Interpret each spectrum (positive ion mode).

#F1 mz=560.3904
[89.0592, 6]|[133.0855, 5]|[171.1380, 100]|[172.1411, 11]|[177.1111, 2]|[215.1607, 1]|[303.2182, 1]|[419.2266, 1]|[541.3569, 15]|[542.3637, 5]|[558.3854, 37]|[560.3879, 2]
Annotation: Low-mass fragments fit 171.1380 C10H19O2+, 89.0592 C4H9O2+. Retention time: 5.0 min.

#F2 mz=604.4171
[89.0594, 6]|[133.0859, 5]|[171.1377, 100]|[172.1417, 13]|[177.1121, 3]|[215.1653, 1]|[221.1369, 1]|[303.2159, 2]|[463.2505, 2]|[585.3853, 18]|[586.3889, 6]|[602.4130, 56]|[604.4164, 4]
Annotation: Low-mass fragments fit 133.0859 C6H13O3+, 89.0594 C4H9O2+. Retention time: 5.0 min.

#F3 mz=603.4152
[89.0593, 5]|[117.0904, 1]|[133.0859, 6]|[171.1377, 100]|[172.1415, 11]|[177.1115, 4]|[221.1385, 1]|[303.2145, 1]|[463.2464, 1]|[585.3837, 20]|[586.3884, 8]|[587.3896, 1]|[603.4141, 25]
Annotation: Low-mass fragments fit 133.0859 C6H13O3+, 89.0593 C4H9O2+. Formula candidates: C38H55N2O4+, score 0.72. Retention time: 5.0 min.

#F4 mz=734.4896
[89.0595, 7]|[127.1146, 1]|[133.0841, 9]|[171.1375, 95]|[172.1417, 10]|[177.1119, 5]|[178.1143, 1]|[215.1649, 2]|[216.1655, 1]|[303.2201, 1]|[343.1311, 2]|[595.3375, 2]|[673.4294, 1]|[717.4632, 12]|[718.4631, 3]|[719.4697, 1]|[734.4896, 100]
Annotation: Precursor loses NH3 to 717.4632. Assigned ions: 717.4632 C34H69O15+, 171.1375 C10H19O2+, 89.0595 C4H9O2+. [M+NH4]+ of C34H68O15, probably CCCCCCCC(=O)OCCOCCOCCOCCOCCOCCOCCOCCOCCOCCOCCOCCOCCO. Class: Fatty Acyls. (p = 0.74). Retention time: 5.0 min.
Ranked candidates for C34H68O15 [M+NH4]+: 74% CCCCCCCC(=O)OCCOCCOCCOCCOCCOCCOCCOCCOCCOCCOCCOCCOCCO; 4% CCCCC(CC)C(=O)OCCOCCOCCOCCOCCOCCOCCOCCOCCOCCOCCOCCOCCO; 22% none of these

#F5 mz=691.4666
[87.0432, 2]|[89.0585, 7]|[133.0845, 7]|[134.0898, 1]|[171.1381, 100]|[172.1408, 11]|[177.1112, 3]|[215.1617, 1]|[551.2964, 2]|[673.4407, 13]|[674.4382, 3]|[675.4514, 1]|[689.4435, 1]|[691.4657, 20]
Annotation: Tentatively CCCCCCCC(=O)OCCOCCOCCOCCOCCOCCOCCOCCOCCOCCOCCOCCO (C32H64O14, [M+NH4]+). The selected precursor is its M+1 isotope peak. (p = 0.58). Retention time: 5.1 min.

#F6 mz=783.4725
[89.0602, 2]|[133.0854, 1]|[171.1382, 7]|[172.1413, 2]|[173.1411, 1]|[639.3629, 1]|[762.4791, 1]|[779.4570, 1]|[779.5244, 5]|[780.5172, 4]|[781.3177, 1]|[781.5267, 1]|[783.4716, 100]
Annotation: Assigned ions: 171.1382 C10H19O2+, 133.0854 C6H13O3+, 89.0602 C4H9O2+. Tentatively CCCCCCCC(=O)OCCOCCOCCOCCOCCOCCOCCOCCOCCOCCOCCOCCOCCOCCO (C36H72O16, [M+Na]+). Retention time: 5.1 min.

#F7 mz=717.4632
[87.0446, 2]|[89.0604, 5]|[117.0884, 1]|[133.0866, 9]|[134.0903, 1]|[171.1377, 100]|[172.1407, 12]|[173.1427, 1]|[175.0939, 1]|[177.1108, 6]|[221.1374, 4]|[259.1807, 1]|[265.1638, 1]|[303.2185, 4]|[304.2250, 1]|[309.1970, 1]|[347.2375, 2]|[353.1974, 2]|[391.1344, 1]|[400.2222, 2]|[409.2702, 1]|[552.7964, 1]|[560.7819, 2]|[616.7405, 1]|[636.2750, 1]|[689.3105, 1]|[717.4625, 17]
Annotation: Peaks explained: 171.1377 C10H19O2+, 133.0866 C6H13O3+. [M+H]+ of C34H68O15, probably CCCCCCCC(=O)OCCOCCOCCOCCOCCOCCOCCOCCOCCOCCOCCOCCOCCO. Class: Fatty Acyls. (p = 0.74). Retention time: 5.1 min.
Ranked candidates for C34H68O15 [M+H]+: 74% CCCCCCCC(=O)OCCOCCOCCOCCOCCOCCOCCOCCOCCOCCOCCOCCOCCO; 26% none of these

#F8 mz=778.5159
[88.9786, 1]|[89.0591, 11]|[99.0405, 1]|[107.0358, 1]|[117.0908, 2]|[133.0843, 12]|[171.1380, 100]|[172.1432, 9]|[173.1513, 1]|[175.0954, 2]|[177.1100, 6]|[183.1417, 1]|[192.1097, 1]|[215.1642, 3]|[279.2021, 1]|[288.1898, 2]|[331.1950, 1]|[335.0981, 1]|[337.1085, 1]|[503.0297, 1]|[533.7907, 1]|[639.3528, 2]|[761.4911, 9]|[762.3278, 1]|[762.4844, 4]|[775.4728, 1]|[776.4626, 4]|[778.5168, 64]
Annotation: Peaks explained: 761.4911 C36H73O16+, 171.1380 C10H19O2+, 89.0591 C4H9O2+. [M+NH4]+ of C36H72O16, probably CCCCCCCC(=O)OCCOCCOCCOCCOCCOCCOCCOCCOCCOCCOCCOCCOCCOCCO. Class: Fatty Acyls. (p = 0.71). Retention time: 5.1 min.
Ranked candidates for C36H72O16 [M+NH4]+: 71% CCCCCCCC(=O)OCCOCCOCCOCCOCCOCCOCCOCCOCCOCCOCCOCCOCCOCCO; 4% CCCCC(CC)C(=O)OCCOCCOCCOCCOCCOCCOCCOCCOCCOCCOCCOCCOCCOCCO; 25% none of these

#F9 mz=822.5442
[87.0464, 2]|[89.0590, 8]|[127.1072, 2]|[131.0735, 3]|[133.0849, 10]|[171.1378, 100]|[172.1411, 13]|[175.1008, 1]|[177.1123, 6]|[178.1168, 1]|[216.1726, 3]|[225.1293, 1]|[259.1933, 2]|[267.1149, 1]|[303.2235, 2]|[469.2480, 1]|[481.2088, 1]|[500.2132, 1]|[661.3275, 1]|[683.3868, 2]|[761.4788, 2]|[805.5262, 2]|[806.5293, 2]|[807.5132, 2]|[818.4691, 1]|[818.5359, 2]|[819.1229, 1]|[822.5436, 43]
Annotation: Fragments: 171.1378 C10H19O2+, 133.0849 C6H13O3+, 89.0590 C4H9O2+. [M+NH4]+ of C38H76O17, probably CCCCCCCC(=O)OCCOCCOCCOCCOCCOCCOCCOCCOCCOCCOCCOCCOCCOCCOCCO. Class: Fatty Acyls. (p = 0.71). Retention time: 5.1 min.
Ranked candidates for C38H76O17 [M+NH4]+: 71% CCCCCCCC(=O)OCCOCCOCCOCCOCCOCCOCCOCCOCCOCCOCCOCCOCCOCCOCCO; 4% CCCCC(CC)C(=O)OCCOCCOCCOCCOCCOCCOCCOCCOCCOCCOCCOCCOCCOCCOCCO; 25% none of these

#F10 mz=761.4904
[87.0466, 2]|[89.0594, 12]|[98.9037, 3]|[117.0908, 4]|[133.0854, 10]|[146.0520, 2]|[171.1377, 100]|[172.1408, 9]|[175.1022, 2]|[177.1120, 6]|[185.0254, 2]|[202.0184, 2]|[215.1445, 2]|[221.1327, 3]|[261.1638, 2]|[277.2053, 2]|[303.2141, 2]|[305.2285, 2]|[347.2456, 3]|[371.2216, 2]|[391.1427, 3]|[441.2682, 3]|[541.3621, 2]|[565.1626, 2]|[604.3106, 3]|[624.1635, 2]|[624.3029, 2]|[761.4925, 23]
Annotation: Tentatively CCCCCCCC(=O)OCCOCCOCCOCCOCCOCCOCCOCCOCCOCCOCCOCCOCCOCCO (C36H72O16, [M+H]+). Class: Fatty Acyls. (p = 0.66). Retention time: 5.1 min.
Ranked candidates for C36H72O16 [M+H]+: 66% CCCCCCCC(=O)OCCOCCOCCOCCOCCOCCOCCOCCOCCOCCOCCOCCOCCOCCO; 6% CCCCC(CC)C(=O)OCCOCCOCCOCCOCCOCCOCCOCCOCCOCCOCCOCCOCCOCCO; 28% none of these

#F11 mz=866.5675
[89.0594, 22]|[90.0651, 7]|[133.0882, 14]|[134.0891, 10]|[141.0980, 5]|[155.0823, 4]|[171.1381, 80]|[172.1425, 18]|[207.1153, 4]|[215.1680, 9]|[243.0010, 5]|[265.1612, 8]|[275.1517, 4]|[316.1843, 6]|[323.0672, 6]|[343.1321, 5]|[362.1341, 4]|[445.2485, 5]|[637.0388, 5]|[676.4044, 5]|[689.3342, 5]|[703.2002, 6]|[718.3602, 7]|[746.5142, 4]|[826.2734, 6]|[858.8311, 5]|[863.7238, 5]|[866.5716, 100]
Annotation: Tentatively CCCCCCCC(=O)OCCOCCOCCOCCOCCOCCOCCOCCOCCOCCOCCOCCOCCOCCOCCOCCO (C40H80O18, [M+NH4]+). Class: Fatty Acyls. This scan alone may not settle the call. (p = 0.68). Retention time: 5.1 min.
Ranked candidates for C40H80O18 [M+NH4]+: 68% CCCCCCCC(=O)OCCOCCOCCOCCOCCOCCOCCOCCOCCOCCOCCOCCOCCOCCOCCOCCO; 32% none of these

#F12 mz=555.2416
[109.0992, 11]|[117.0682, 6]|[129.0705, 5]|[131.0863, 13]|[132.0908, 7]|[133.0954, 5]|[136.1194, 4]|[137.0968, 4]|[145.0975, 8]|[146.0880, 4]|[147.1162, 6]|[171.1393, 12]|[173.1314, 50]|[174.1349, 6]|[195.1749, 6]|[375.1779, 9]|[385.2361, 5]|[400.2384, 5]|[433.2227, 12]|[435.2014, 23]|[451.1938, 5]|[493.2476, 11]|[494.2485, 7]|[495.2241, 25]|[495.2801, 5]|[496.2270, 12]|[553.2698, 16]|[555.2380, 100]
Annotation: Precursor loses C6H12O6 to 375.1779. Ion formula probably C25H40NaO12+. Another ion of the same compound would help confirm this. (p = 0.76). Retention time: 5.1 min.

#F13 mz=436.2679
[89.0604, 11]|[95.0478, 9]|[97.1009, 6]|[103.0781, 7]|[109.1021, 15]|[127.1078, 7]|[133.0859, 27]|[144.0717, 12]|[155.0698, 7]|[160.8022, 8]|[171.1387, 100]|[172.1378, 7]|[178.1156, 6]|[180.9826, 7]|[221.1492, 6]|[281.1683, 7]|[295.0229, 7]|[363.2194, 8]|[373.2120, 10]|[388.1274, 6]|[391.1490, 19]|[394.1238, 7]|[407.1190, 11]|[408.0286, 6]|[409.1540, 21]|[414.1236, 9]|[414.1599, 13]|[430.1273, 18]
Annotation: Fragment formulas: 155.0698 C8H11O3+, 97.1009 C7H13+. Ion formula probably C24H38NO6+. Retention time: 5.1 min.

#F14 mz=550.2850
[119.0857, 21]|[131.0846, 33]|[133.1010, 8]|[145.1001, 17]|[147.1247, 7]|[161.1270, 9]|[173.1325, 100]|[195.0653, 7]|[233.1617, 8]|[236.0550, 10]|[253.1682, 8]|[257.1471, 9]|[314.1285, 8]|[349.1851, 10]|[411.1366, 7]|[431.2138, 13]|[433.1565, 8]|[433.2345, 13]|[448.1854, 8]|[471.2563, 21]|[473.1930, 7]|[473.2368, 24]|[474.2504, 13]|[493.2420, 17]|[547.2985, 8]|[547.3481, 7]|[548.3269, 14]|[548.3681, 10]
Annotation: Fragments: 173.1325 C13H17+, 131.0846 C10H11+. Ion formula probably C25H44NO12+. (p = 0.60). Retention time: 5.1 min.

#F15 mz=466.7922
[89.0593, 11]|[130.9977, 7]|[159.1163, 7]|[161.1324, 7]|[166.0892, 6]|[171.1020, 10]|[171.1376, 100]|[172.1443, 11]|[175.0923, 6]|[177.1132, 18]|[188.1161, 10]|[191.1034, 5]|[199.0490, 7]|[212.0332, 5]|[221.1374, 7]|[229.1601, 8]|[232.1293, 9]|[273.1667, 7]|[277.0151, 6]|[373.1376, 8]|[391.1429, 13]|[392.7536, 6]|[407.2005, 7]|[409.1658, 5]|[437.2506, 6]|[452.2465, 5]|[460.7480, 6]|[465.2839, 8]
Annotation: Low-mass fragments fit 171.1020 C9H15O3+, 161.1324 C12H17+, 159.1163 C12H15+, 89.0593 C4H9O2+. Retention time: 5.1 min.

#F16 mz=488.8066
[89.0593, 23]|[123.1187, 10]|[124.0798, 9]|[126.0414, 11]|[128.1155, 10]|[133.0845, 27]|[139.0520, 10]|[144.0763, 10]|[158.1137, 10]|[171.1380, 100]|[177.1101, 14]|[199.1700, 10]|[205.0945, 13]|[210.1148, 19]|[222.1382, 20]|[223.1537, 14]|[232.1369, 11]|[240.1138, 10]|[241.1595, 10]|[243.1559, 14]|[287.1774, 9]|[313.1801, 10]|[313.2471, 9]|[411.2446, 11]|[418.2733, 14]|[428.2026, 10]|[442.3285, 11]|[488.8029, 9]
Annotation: Low-mass fragments fit 171.1380 C10H19O2+, 89.0593 C4H9O2+. Often a marker: 89.0593 (polyethylene glycol unit); isomers are possible. Retention time: 5.1 min.

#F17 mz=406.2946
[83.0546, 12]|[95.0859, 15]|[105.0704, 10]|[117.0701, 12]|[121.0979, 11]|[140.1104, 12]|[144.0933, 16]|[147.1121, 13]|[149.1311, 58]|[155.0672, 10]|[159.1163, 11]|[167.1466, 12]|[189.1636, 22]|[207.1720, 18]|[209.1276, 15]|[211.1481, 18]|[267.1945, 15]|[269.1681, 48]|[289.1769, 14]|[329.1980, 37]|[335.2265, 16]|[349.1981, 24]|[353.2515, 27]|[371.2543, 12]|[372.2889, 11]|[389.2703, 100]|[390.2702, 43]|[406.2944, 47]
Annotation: Peaks explained: 389.2703 C24H37O4+, 211.1481 C16H19+, 189.1636 C14H21+, 149.1311 C11H17+. Composition C24H40NO4+; not identified further. Retention time: 5.2 min.

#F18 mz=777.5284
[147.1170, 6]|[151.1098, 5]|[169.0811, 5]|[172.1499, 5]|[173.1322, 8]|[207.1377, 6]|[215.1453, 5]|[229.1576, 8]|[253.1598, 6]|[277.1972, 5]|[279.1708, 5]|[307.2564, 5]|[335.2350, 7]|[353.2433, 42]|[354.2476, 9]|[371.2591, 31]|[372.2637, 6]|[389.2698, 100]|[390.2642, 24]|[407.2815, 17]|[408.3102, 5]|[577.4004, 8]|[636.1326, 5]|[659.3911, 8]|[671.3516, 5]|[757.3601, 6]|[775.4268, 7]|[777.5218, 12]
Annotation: Assigned ions: 389.2698 C24H37O4+, 371.2591 C24H35O3+, 335.2350 C24H31O+, 253.1598 C18H21O+, 229.1576 C16H21O+, 173.1322 C13H17+. Ion formula probably C48H73O8+. (p = 0.89). Retention time: 5.2 min.

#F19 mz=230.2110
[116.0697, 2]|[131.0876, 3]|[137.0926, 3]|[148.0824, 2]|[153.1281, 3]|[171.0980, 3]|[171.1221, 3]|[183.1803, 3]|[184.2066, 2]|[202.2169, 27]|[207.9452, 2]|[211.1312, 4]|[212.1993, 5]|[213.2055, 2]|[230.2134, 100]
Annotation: Precursor loses H2O to 212.1993. Low-mass fragments fit 116.0697 C5H10NO2+. Formula candidates: C13H28NO2+, score 0.84. The first would be C13H27NO2 as [M+H]+. Retention time: 5.2 min.

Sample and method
Species: Homo sapiens
MS platform: maXis
Preparation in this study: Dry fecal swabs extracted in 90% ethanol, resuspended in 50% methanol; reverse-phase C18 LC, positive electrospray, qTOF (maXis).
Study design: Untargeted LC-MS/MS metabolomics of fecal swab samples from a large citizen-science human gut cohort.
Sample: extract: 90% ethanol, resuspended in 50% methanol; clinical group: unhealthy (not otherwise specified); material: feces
Dataset: AmericanGut3K dataset
Tags: Fecal
